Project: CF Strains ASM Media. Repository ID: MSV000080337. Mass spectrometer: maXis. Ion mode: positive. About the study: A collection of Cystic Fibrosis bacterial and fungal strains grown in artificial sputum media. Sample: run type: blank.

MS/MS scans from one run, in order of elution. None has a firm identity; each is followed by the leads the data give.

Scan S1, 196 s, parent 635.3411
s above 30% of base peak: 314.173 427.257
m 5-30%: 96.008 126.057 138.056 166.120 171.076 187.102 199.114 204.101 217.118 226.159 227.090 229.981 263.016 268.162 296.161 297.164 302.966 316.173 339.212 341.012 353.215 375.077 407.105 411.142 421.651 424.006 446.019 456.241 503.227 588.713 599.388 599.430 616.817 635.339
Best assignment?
Low-mass fragments fit 138.056 C7H8NO2+, 96.008 C4H2NO2+.

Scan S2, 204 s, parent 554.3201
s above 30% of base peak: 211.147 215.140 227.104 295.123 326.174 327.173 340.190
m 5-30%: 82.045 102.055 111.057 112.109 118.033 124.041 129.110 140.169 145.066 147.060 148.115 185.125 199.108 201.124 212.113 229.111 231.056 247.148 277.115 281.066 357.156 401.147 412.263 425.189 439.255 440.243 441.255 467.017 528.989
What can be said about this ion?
Low-mass fragments fit 111.057 C5H7N2O+, 102.055 C4H8NO2+.

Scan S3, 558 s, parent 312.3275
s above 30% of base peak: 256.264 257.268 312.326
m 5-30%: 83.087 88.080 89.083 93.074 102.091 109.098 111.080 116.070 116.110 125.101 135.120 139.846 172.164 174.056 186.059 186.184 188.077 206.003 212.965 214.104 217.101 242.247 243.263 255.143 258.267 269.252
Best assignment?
Likely formula C20H41NO ([M+H]+, ion C20H42NO+).

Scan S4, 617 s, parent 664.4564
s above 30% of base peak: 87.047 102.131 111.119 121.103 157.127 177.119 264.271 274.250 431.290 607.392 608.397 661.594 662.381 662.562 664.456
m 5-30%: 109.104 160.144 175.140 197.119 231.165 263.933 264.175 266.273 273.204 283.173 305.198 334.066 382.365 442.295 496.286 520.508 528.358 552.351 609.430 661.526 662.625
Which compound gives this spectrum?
Neutral losses: C4H8 to 608.397. Low-mass fragments fit 160.144 C7H18N3O+.

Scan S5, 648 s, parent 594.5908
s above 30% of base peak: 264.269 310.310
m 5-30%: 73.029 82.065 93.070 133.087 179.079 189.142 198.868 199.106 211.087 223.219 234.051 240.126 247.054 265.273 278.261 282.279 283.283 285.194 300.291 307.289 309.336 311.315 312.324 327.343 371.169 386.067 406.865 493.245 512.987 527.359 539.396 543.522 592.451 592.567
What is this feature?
Low-mass fragments fit 93.070 C7H9+, 82.065 C5H8N+, 73.029 C3H5O2+.
